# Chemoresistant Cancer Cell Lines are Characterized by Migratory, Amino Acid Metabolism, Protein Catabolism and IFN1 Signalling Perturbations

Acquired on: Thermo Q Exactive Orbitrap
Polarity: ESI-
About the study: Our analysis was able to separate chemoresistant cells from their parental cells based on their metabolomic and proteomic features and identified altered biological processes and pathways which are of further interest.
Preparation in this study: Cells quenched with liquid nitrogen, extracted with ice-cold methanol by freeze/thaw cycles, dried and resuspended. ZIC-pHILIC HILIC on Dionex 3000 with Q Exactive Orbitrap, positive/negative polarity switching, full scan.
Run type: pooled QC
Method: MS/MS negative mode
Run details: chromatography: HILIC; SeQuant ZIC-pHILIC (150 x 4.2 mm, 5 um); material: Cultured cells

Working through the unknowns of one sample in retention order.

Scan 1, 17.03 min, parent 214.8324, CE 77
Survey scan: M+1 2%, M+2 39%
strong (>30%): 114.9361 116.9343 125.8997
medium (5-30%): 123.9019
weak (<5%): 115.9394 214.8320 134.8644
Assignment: Reads as inorganic or metal-containing ion. Confidence 0.80.

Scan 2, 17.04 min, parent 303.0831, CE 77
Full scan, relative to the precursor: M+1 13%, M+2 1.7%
strong (>30%): 96.0089 [C4H2NO2-] 128.0351 [C5H6NO3-] 114.9361
medium (5-30%): 102.0559 [C4H8NO2-] 58.0296 [C2H4NO-] 155.0460 [C6H7N2O3-] 146.0457 [C5H8NO4-] 116.9343 203.8684 98.9062 205.8665
weak (<5%): 84.0455 [C4H6NO-] 97.0123 123.9018 214.8317 92.0671 129.0386 182.0455
Assignment: Likely spaglumic acid, CC(=O)NC(CC(=O)O)C(=O)NC(CCC(=O)O)C(=O)O or a close isomer (C11H16N2O8, [M-H]-). Confidence 0.85.
Possible structures for C11H16N2O8 [M-H]- (probability): 85% spaglumic acid, CC(=O)NC(CC(=O)O)C(=O)NC(CCC(=O)O)C(=O)O; 3% CC(=O)NC(CC(=O)NC(CCC(=O)O)C(=O)O)C(=O)O; 12% something else

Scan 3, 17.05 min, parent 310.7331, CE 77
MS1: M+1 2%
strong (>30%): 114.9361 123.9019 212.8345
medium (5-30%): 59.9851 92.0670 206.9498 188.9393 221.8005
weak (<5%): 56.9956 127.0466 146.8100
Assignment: Reads as inorganic or metal-containing ion. Confidence 0.80.

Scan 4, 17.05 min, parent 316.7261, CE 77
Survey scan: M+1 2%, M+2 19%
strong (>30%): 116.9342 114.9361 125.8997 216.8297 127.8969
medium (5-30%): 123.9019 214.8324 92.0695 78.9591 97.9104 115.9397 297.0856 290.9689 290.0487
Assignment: Reads as inorganic or metal-containing ion. Confidence 0.80.

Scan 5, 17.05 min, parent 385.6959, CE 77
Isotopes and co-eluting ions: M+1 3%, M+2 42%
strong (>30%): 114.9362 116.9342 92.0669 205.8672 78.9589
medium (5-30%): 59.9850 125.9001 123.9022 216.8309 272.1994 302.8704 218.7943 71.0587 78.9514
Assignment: Reads as inorganic or metal-containing ion. Confidence 0.80.

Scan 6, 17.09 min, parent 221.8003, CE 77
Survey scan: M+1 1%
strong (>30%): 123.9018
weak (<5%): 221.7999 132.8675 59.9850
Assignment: Reads as inorganic or metal-containing ion. Confidence 0.80.

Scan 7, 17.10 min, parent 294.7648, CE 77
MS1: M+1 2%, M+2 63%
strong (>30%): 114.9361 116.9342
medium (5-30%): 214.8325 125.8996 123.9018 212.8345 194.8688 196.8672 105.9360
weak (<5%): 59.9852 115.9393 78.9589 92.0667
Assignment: Reads as inorganic or metal-containing ion. Confidence 0.80.

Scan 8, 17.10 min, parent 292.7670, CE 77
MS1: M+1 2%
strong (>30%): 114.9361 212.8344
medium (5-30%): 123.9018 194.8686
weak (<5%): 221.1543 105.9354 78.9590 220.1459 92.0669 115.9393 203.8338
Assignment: Reads as inorganic or metal-containing ion. Confidence 0.80.

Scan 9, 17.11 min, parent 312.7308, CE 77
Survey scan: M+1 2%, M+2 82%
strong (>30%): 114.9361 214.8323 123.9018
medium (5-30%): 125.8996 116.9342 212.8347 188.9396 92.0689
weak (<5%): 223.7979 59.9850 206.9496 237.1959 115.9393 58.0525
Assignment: Reads as inorganic or metal-containing ion. Confidence 0.80.

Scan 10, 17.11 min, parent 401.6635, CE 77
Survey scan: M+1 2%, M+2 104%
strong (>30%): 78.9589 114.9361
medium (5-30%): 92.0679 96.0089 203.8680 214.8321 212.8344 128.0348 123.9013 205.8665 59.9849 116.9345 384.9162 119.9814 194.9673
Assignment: Reads as inorganic or metal-containing ion. Confidence 0.65.

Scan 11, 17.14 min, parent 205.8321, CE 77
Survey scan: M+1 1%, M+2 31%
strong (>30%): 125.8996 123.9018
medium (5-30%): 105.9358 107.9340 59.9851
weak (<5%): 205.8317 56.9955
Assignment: Reads as inorganic or metal-containing ion. Confidence 0.80.

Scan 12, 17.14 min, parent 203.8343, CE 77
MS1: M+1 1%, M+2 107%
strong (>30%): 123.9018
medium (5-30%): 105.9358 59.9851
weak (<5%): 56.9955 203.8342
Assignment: Reads as inorganic or metal-containing ion. Confidence 0.80.

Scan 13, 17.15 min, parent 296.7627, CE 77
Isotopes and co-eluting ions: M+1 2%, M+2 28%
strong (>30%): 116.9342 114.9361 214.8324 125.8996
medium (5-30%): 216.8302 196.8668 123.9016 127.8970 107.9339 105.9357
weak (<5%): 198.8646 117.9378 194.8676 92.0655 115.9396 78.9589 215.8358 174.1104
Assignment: Reads as inorganic or metal-containing ion. Confidence 0.80.

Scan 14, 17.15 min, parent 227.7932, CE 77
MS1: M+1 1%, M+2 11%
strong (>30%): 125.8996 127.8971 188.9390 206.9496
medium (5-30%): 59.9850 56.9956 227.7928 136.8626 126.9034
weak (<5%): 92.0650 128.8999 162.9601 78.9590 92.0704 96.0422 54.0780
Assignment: Reads as inorganic or metal-containing ion. Confidence 0.80.

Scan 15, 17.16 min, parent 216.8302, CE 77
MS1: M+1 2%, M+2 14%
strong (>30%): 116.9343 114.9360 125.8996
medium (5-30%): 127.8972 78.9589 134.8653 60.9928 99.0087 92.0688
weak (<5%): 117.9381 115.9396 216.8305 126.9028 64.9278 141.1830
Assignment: Reads as inorganic or metal-containing ion. Confidence 0.80.

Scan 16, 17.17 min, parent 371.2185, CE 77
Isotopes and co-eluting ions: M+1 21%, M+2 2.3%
strong (>30%): 83.0501 [C5H7O-] 78.9592 243.1707 [C12H23N2O3-] 81.0343 [C5H5O-] 92.0690 371.2194 [C18H31N2O6- (precursor)] 242.9418
medium (5-30%): 100.0769 [C5H10NO-] 199.1821 [C11H23N2O-] 225.1601 [C12H21N2O2-] 134.0474 [C7H6N2O-•] 353.2093 125.0870 355.1149 152.0392 92.0636 [C7H8-•] 64.9100 64.9855
Assignment: [M-H]- of C18H32N2O6; a weak lead is O=C(O)CCCCC(=O)NCCCCCCNC(=O)CCCCC(=O)O or something close to it. Class: Carboxylic acids and derivatives. Confidence 0.52.
Possible structures for C18H32N2O6 [M-H]- (probability): 37% O=C(O)CCCCC(=O)NCCCCCCNC(=O)CCCCC(=O)O; 63% something else

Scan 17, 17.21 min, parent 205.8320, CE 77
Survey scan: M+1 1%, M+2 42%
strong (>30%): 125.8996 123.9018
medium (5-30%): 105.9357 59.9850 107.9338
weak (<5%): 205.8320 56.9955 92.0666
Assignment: Reads as inorganic or metal-containing ion. Confidence 0.80.

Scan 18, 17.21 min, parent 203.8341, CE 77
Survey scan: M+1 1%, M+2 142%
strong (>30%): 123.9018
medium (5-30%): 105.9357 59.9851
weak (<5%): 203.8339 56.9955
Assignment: Reads as inorganic or metal-containing ion. Confidence 0.80.

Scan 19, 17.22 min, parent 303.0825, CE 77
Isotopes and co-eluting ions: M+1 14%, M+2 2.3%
strong (>30%): 128.0351 [C5H6NO3-] 143.0459 [C5H7N2O3-] 96.0089 [C4H2NO2-] 114.9361 116.9343 97.0122 74.0246 [C2H4NO2-] 99.0562 [C4H7N2O-]
medium (5-30%): 58.0296 [C2H4NO-] 129.0384 102.0561 [C4H8NO2-] 146.0456 [C5H8NO4-] 86.0246 [C3H4NO2-] 59.9850 156.0490 205.8667 87.0562 [C3H7N2O-] 179.0458 [C8H7N2O3-]
Assignment: Likely spaglumic acid, CC(=O)NC(CC(=O)O)C(=O)NC(CCC(=O)O)C(=O)O or a close isomer (C11H16N2O8, [M-H]-). Class: Carboxylic acids and derivatives. A better scan would help confirm this. Confidence 0.83.
Possible structures for C11H16N2O8 [M-H]- (probability): 83% spaglumic acid, CC(=O)NC(CC(=O)O)C(=O)NC(CCC(=O)O)C(=O)O; 3% CC(=O)NC(CC(=O)NC(CCC(=O)O)C(=O)O)C(=O)O; 14% something else

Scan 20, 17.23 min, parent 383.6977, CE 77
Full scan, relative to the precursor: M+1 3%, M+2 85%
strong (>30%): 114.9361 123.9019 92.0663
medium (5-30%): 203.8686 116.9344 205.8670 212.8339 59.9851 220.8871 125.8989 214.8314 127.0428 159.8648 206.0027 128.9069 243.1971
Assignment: Reads as inorganic or metal-containing ion. Confidence 0.80.

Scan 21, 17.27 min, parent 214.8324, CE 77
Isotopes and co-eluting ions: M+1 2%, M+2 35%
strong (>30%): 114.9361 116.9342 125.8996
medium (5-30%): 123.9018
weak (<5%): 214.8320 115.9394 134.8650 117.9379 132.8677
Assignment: Reads as inorganic or metal-containing ion. Confidence 0.80.

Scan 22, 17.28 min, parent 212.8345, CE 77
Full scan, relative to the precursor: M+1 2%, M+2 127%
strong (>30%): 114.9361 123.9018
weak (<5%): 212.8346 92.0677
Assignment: Reads as inorganic or metal-containing ion. Confidence 0.80.

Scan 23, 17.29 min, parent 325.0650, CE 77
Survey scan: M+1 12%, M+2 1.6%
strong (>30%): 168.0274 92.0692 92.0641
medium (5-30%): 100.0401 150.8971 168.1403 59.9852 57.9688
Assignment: The ion is C11H14N2NaO8-. Another ion of the same compound would help confirm this.

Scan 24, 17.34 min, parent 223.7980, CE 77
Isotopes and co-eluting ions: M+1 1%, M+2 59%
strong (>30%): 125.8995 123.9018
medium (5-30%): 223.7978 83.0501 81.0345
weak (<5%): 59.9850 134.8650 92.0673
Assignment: Formula: undetermined. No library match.

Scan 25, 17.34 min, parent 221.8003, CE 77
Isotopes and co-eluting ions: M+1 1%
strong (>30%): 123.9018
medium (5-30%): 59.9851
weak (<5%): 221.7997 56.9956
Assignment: Reads as inorganic or metal-containing ion. Confidence 0.80.
